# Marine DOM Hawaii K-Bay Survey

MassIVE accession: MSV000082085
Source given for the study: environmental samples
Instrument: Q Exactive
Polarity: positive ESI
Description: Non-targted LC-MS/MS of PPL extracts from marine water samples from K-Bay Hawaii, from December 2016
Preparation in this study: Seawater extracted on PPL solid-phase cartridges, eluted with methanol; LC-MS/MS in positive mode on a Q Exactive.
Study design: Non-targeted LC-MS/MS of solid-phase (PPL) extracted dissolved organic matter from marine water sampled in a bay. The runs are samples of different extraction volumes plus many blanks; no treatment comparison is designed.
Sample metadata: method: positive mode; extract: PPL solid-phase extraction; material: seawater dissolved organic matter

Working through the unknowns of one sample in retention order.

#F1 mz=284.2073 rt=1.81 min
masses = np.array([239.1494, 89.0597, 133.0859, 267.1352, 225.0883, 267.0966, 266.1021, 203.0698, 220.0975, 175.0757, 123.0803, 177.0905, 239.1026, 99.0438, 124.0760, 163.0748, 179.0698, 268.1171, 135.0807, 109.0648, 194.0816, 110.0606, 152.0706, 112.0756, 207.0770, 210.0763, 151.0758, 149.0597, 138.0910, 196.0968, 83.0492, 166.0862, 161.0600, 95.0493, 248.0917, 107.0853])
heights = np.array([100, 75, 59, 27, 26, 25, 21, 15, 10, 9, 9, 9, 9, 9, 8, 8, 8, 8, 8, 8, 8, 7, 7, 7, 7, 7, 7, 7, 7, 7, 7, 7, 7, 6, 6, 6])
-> No annotation.

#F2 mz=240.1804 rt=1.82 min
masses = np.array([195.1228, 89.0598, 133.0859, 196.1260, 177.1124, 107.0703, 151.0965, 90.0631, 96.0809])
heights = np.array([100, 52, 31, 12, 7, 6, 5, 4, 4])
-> Small ions: 107.0703 C4H11O3+.

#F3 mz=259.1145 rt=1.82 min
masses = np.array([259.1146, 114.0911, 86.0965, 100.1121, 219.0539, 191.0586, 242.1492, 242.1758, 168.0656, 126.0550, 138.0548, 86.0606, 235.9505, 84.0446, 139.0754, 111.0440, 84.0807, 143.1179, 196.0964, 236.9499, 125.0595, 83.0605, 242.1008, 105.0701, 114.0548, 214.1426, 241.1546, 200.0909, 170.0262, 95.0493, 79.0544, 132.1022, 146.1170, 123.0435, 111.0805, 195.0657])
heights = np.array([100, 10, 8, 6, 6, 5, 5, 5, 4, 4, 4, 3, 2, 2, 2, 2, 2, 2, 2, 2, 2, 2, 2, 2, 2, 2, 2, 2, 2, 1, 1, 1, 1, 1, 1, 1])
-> Small ions: 114.0548 C5H8NO2+, 105.0701 C8H9+, 100.1121 C6H14N+, 86.0965 C5H12N+, 84.0807 C5H10N+, 84.0446 C4H6NO+, 83.0605 C4H7N2+, 79.0544 C6H7+. Often a marker: 86.0965 (leucine or isoleucine immonium), 84.0807 (lysine or pipecolate immonium), 84.0446 (glutamate or glutamine fragment); isomers are possible.
